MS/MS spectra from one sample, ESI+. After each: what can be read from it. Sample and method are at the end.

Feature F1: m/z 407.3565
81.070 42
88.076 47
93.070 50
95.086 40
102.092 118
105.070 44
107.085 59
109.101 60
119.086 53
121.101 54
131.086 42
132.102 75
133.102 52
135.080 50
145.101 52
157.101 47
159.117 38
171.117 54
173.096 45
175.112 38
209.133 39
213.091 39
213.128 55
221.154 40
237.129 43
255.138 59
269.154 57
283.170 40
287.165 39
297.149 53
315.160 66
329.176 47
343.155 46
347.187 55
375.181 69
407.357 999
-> Tentative composition C22H48NO5+. The selected precursor is its M+1 isotope peak. tR 9.8 min.

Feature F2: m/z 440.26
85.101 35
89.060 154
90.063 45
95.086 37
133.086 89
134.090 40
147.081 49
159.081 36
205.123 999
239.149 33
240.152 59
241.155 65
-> Small ions: 133.086 C6H13O3+, 89.060 C4H9O2+. Commonly read as 89.060 (polyethylene glycol unit), though other structures fit. tR 10.9 min.

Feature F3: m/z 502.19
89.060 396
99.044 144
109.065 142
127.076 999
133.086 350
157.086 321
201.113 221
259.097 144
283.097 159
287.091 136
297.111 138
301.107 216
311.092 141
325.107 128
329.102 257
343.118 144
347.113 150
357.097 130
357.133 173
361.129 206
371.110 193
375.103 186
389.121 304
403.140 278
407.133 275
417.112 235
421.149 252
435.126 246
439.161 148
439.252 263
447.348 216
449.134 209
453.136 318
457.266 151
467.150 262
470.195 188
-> Small ions: 157.086 C8H13O3+, 133.086 C6H13O3+, 127.076 C7H11O2+, 109.065 C7H9O+, 89.060 C4H9O2+. Commonly read as 133.086 (polyethylene glycol unit), 89.060 (polyethylene glycol unit), though other structures fit. tR 4.7 min.

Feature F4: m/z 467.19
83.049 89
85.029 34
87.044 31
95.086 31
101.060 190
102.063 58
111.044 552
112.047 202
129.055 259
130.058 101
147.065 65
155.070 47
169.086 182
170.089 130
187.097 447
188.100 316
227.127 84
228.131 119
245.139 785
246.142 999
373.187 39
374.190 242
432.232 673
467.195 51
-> Small ions: 129.055 C6H9O3+, 111.044 C6H7O2+, 101.060 C5H9O2+, 83.049 C5H7O+. tR 7.2 min.

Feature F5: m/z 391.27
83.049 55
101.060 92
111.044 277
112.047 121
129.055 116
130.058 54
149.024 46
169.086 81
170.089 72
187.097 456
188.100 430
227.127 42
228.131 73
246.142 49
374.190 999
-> Small ions: 111.044 C6H7O2+, 101.060 C5H9O2+, 83.049 C5H7O+. tR 9.1 min.

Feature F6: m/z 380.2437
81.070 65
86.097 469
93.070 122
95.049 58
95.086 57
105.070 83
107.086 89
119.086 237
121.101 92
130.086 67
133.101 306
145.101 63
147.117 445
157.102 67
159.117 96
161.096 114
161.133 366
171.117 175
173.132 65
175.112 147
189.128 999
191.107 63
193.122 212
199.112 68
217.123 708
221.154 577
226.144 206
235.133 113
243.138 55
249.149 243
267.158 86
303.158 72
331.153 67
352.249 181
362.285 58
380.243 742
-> Small ions: 173.132 C13H17+, 171.117 C13H15+, 161.133 C12H17+, 159.117 C12H15+, 157.102 C12H13+, 147.117 C11H15+, 145.101 C11H13+, 133.101 C10H13+, 130.086 C6H12NO2+, 121.101 C9H13+, 119.086 C9H11+, 107.086 C8H11+, 105.070 C8H9+, 95.086 C7H11+, 95.049 C6H7O+, 93.070 C7H9+, 86.097 C5H12N+, 81.070 C6H9+. Commonly read as 86.097 (leucine or isoleucine immonium), though other structures fit. tR 9.9 min.

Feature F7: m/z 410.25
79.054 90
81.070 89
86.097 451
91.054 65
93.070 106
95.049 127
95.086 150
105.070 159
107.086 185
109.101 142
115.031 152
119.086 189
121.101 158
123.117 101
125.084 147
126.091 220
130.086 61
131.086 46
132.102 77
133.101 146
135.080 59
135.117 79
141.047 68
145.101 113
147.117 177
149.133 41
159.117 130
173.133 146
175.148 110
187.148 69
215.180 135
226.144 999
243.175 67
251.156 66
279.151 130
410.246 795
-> Small ions: 173.133 C13H17+, 159.117 C12H15+, 147.117 C11H15+, 145.101 C11H13+, 135.117 C10H15+, 133.101 C10H13+, 132.102 C6H14NO2+, 130.086 C6H12NO2+, 126.091 C7H12NO+, 123.117 C9H15+, 121.101 C9H13+, 119.086 C9H11+, 109.101 C8H13+, 107.086 C8H11+, 105.070 C8H9+, 95.086 C7H11+, 95.049 C6H7O+, 93.070 C7H9+, 91.054 C7H7+, 86.097 C5H12N+, 81.070 C6H9+, 79.054 C6H7+. Commonly read as 86.097 (leucine or isoleucine immonium), though other structures fit. tR 10.9 min.

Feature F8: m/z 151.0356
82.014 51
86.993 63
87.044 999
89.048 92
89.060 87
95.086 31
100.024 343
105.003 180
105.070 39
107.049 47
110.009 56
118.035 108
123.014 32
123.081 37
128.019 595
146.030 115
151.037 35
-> Reads as magnesium adduct ion (MgC5H7N2O2+). A better scan would help confirm this. tR 0.6 min.

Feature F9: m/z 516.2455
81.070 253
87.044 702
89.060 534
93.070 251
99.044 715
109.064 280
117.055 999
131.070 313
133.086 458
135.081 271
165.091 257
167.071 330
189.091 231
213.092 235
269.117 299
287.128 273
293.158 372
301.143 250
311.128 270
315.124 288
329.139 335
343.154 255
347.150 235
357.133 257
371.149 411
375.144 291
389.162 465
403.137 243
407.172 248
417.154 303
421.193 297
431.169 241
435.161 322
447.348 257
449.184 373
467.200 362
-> Small ions: 167.071 C9H11O3+, 135.081 C9H11O+, 133.086 C6H13O3+, 131.070 C6H11O3+, 117.055 C5H9O3+, 99.044 C5H7O2+, 93.070 C7H9+, 89.060 C4H9O2+, 87.044 C4H7O2+, 81.070 C6H9+. Commonly read as 133.086 (polyethylene glycol unit), 89.060 (polyethylene glycol unit), though other structures fit. tR 7.7 min.

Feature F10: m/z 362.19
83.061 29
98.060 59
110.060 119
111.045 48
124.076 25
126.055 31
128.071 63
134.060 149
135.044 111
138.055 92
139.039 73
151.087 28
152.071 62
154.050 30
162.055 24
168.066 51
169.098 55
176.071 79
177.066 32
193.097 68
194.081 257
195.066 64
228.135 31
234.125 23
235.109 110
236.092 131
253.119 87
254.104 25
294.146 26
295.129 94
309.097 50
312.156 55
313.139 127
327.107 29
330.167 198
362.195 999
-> Small ions: 169.098 C8H13N2O2+, 154.050 C7H8NO3+, 152.071 C8H10NO2+, 151.087 C8H11N2O+, 139.039 C7H7O3+, 128.071 C6H10NO2+, 111.045 C6H7O2+, 110.060 C6H8NO+, 98.060 C5H8NO+, 83.061 C4H7N2+. tR 1.6 min.

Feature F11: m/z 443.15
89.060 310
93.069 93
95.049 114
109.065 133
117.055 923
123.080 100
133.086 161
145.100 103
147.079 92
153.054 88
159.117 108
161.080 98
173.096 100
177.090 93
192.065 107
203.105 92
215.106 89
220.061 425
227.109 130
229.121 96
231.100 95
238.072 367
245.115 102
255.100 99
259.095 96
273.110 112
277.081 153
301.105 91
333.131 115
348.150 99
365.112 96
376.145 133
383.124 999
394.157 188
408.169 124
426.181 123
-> Small ions: 159.117 C12H15+, 117.055 C5H9O3+, 109.065 C7H9O+, 95.049 C6H7O+, 93.069 C7H9+, 89.060 C4H9O2+. Commonly read as 89.060 (polyethylene glycol unit), though other structures fit. tR 7.4 min.

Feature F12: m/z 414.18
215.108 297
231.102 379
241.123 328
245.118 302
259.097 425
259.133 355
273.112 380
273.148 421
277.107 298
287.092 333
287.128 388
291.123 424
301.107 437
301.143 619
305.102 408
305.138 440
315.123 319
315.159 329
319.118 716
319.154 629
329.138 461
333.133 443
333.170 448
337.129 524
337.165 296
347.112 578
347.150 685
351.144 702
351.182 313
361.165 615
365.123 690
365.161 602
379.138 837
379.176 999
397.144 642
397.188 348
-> Likely metal adduct ion. tR 6.1 min.

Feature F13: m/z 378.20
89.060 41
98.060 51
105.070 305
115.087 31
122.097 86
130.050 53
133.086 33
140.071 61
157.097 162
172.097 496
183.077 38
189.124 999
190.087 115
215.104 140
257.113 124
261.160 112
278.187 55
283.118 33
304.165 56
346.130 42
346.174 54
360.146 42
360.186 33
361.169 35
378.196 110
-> Small ions: 157.097 C7H13N2O2+, 140.071 C7H10NO2+, 130.050 C5H8NO3+, 122.097 C8H12N+, 105.070 C8H9+, 98.060 C5H8NO+. tR 5.5 min.

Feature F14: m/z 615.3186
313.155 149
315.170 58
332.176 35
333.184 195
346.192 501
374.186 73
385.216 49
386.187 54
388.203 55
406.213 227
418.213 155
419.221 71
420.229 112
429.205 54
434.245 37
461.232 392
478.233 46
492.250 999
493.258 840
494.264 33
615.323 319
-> No annotation. tR 9.3 min.

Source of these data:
Source given for the study: environmental samples
Instrument: Q Exactive
Sample: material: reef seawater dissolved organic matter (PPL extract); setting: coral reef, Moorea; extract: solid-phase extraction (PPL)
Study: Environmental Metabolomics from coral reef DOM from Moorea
